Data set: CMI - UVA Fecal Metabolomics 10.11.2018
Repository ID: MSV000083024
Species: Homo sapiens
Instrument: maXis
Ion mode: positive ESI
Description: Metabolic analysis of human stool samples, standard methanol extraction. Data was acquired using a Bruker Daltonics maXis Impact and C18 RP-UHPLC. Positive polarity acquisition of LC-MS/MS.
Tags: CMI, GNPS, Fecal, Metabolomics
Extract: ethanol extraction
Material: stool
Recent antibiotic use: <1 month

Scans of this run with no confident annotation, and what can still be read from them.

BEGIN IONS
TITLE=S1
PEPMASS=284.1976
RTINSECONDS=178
85.0294 262 C4H5O2+
93.0695 191 C7H9+
95.0874 119
99.0433 273
107.0821 123 C3H11N2O2+
114.0665 999 C4H8N3O+
122.0704 202
130.0648 208 C9H8N+
135.0914 127 C8H11N2+
183.0993 128
206.1637 232
234.1608 191 C13H20N3O+ (CH6O2 lost)
252.1707 737 C13H22N3O2+ (CH4O lost)
253.1766 308
261.0427 260
265.1837 159
266.1538 149
284.1992 864 precursor
END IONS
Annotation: C14H26N3O3+; most likely C14H25N3O3 as [M+H]+. No structure assigned. This scan alone may not settle the call. Confidence 0.87.

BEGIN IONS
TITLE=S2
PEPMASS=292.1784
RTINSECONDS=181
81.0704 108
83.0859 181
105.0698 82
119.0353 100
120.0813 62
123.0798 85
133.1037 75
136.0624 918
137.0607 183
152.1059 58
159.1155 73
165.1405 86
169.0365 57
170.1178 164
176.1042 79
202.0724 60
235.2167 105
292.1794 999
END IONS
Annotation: Small ions: 120.0813 C8H10N+, 105.0698 C8H9+, 83.0859 C6H11+, 81.0704 C6H9+.

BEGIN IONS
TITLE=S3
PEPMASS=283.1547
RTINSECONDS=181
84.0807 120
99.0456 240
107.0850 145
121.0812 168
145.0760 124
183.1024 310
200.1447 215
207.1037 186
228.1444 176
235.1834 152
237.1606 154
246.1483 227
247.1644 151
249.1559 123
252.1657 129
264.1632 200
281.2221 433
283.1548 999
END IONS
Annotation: Small ions: 145.0760 C9H9N2+, 107.0850 C8H11+, 84.0807 C5H10N+.

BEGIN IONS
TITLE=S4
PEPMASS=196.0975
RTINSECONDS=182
79.0515 24
95.0847 45
96.9961 34
99.0444 60 C5H7O2+ (C5H7NO lost)
105.0718 51
106.0657 92 C7H8N+ (C3H6O3 lost)
109.1001 60
117.0705 26
122.0963 66 C8H12N+ (C2H2O3 lost)
135.1174 33
136.1133 45
137.0608 26
137.0965 27
149.0799 24
150.0922 999 C9H12NO+ (CH2O2 lost)
151.0939 104
168.1039 134
180.1389 24
END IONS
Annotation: C10H14NO3+; most likely C10H13NO3 as [M+H]+. No structure assigned. This scan alone may not settle the call. Confidence 0.84.

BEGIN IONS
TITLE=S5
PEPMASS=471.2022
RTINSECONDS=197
107.0491 59 C7H7O+
119.0491 40
131.0487 35
133.0642 56 C9H9O+
137.0595 81 C8H9O2+
147.0455 71
161.0606 71 C10H9O2+
162.0685 113 C10H10O2+•
163.0748 33
178.0787 55
179.0847 36
185.0971 41 C13H13O+
207.0822 53
235.0771 92 C16H11O2+
255.1012 30
267.1051 40
309.1502 999 C20H21O3+
310.1524 160
END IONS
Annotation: Best ion formula, uncertain: C26H31O8+. Confidence 0.75.

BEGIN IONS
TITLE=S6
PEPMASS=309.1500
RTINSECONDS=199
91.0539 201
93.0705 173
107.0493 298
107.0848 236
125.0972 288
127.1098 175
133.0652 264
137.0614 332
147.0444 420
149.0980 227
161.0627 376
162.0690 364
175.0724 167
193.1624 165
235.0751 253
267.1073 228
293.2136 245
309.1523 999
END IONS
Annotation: Small ions: 125.0972 C8H13O+, 93.0705 C7H9+, 91.0539 C7H7+.

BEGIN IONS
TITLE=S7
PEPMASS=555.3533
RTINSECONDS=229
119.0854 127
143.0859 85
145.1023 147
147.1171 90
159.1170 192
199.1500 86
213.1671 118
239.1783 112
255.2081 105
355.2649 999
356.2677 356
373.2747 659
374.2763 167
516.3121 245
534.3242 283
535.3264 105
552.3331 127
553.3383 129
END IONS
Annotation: Best ion formula, uncertain: C30H51O9+.

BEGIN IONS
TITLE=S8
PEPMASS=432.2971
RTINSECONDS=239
81.0708 42 C6H9+
97.1005 69 C7H13+
109.1011 44 C8H13+
119.0354 79 C5H3N4+
121.0999 34
136.0623 999 C5H6N5+
137.0647 79
141.0921 43 C8H13O2+
171.1043 43
189.1135 35
227.1292 69 C13H15N4+
259.1126 51
377.2773 50
381.3147 43
399.3198 52
413.2553 110
414.2675 56
432.2989 679 precursor
END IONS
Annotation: C23H38N5O3+; most likely C23H37N5O3 as [M+H]+. No structure assigned. This scan alone may not settle the call. Confidence 0.74.
Candidates for C23H37N5O3 [M+H]+, with the chance of each: O=C(O)CCCCCCCCCCCCCCCCC(=O)Nc1ncnc2nc[nH]c12 (in silico) (0.08); 9-(6-aminopurin-9-yl)-8-oxooctadecanoic acid, CCCCCCCCCC(C(=O)CCCCCCC(=O)O)n1cnc2c(N)ncnc21 (0.04); CCCCCCCCCCCCC(=O)Nc1ncnc2c1ncn2C1CCC(CO)O1 (0.04); 10-(6-aminopurin-9-yl)-8-oxooctadecanoic acid, CCCCCCCCC(CC(=O)CCCCCCC(=O)O)n1cnc2c(N)ncnc21 (0.03); other (0.81)

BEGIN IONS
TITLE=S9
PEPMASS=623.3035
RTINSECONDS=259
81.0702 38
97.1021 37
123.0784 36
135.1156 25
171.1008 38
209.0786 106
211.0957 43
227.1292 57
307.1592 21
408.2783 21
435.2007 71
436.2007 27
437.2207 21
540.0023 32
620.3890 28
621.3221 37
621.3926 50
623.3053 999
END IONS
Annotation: Small ions: 97.1021 C7H13+, 81.0702 C6H9+.

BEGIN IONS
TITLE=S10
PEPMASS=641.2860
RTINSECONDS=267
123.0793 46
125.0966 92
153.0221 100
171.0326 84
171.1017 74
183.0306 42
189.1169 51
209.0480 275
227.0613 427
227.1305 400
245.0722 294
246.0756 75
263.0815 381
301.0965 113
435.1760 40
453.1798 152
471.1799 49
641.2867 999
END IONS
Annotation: Small ions: 125.0966 C8H13O+.

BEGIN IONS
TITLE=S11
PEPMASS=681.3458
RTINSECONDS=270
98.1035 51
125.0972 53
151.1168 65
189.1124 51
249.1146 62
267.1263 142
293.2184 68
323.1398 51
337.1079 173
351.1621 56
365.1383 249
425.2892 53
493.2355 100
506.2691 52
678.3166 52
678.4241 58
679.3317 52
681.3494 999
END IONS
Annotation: Small ions: 125.0972 C8H13O+.

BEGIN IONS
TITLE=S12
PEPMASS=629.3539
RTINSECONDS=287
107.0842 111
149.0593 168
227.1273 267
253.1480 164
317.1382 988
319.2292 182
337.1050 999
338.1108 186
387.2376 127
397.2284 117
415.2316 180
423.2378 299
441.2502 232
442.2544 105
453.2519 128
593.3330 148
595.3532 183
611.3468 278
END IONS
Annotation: Mass differences fit 2 H2O to 593.3330. Ranked ion formulas (unconfirmed): C31H50N4NaO8+ 0.11.

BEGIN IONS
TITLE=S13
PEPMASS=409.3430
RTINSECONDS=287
84.0583 104
84.0809 999 C5H10N+
85.0281 123 C4H5O2+
90.0553 98 C3H8NO2+
97.1013 112 C7H13+
107.0857 145 C8H11+
130.0866 181 C6H12NO2+
135.0817 166 C9H11O+
137.1391 112
147.0796 120
149.0586 125
156.0416 98
197.0148 102
308.1750 106
328.1626 95
398.2005 98
407.2435 214
409.3422 685 precursor
END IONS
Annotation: A weak lead: FA 18:2 amide of lysine, C24H44N2O3, [M+H]+. Confidence 0.58.

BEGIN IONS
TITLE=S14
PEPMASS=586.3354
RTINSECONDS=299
86.0599 59 C4H8NO+
95.0501 73 C6H7O+
122.0606 285 C7H8NO+
140.0720 272
141.0767 63
158.0824 463 C7H12NO3+
176.0922 391 C7H14NO4+
220.0386 191 C7H11NO5P+
245.1420 52
294.0755 118
313.2765 999 C22H35N+•
314.2782 202
514.2938 239 C26H45NO7P+ (H8O4 lost)
515.2986 105
532.3044 780 C26H47NO8P+ (3 H2O lost)
533.3101 275
534.2993 68
586.3355 92 precursor
END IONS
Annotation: C26H53NO11P+; most likely C26H52NO11P as [M+H]+. No structure assigned. Confidence 0.78.

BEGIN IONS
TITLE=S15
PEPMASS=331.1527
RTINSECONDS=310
95.0161 44
99.0460 31
105.0343 215 C7H5O+
133.1069 34
137.0139 24
142.0761 24
149.0128 28
149.0606 999 C9H9O2+
150.0644 87
151.0344 28
163.0802 29
183.0875 26
184.0689 31
215.0565 24
220.1354 30
232.0464 25
329.1757 43
331.1534 570 precursor
END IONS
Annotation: Best ion formula, uncertain: C17H24NaO5+. This scan alone may not settle the call. Confidence 0.77.

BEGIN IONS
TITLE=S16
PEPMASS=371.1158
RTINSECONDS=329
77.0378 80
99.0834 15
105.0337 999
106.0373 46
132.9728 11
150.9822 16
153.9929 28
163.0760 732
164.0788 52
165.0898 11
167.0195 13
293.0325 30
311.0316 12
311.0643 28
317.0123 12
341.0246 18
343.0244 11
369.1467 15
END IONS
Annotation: Ranked ion formulas (unconfirmed): C19H20N2O4P+ 0.12.

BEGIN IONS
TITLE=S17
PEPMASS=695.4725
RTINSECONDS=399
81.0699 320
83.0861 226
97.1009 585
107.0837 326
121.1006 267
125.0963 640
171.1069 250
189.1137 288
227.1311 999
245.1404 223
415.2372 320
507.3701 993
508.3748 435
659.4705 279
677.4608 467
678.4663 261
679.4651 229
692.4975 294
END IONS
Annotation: Mass differences fit H2O to 677.4608. Small ions: 97.1009 C7H13+, 83.0861 C6H11+, 81.0699 C6H9+.

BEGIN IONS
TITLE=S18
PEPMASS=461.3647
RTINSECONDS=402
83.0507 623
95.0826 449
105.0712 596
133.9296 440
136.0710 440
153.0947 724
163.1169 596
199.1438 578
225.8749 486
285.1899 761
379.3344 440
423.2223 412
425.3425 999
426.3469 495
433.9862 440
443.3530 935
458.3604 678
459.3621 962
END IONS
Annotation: Ion formula C29H49O4+; adduct and structure open. Much of the strong signal is not assigned to this ion.

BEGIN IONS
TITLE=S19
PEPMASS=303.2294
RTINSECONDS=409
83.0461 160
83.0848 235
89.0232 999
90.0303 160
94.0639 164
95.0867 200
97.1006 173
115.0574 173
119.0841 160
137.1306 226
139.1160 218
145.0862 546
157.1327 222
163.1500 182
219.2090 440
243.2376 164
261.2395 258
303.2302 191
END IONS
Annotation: Ion formula C18H32NaO2+; adduct and structure open. This ion alone may not settle the call. Much of the strong signal is not assigned to this ion.

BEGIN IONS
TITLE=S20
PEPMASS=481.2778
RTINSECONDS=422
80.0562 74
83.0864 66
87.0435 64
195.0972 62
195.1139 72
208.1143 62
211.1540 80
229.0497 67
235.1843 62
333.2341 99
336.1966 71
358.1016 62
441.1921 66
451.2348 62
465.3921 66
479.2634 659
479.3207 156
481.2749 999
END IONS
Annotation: Small ions: 87.0435 C4H7O2+, 83.0864 C6H11+.

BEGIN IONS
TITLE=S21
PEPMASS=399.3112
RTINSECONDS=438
81.0700 244 C6H9+
83.0864 293 C6H11+
85.1028 151
95.0462 203
97.0649 999 C6H9O+
105.0344 139 C7H5O+
107.0501 160 C7H7O+
111.1135 145
115.0748 325 C6H11O2+
123.0794 186
125.0602 976 C7H9O2+
143.0708 755 C7H11O3+
170.0494 151
237.0349 134
239.2369 314 C16H31O+
240.2645 177
381.3116 160
397.3015 343
END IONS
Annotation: Best ion formula, uncertain: C23H43O5+. Confidence 0.81.

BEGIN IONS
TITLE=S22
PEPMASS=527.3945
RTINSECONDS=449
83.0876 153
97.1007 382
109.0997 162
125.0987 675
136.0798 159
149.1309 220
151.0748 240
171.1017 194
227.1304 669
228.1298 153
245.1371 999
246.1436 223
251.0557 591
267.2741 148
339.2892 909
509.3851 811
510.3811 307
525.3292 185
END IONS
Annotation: Mass differences fit H2O to 509.3851. Small ions: 97.1007 C7H13+.

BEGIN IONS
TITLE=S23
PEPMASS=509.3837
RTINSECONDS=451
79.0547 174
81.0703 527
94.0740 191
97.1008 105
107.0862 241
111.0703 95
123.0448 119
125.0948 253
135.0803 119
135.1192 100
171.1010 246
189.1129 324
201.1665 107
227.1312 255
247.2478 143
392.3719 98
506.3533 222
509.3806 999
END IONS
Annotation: Small ions: 123.0448 C7H7O2+, 107.0862 C8H11+, 97.1008 C7H13+, 81.0703 C6H9+, 79.0547 C6H7+.

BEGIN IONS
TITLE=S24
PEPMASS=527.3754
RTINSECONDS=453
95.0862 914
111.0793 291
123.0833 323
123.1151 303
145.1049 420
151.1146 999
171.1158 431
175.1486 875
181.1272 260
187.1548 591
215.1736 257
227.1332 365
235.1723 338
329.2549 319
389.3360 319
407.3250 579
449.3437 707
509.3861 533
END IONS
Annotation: Best ion formula, uncertain: C33H51O5+. Much of the strong signal is not assigned to this ion.

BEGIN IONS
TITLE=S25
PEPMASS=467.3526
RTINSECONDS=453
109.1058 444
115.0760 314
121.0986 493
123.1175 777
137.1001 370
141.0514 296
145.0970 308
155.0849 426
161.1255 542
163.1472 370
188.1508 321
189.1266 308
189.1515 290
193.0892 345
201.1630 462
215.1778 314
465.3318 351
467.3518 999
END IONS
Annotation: Best ion formula, uncertain: C29H48NaO3+. This ion alone may not settle the call.
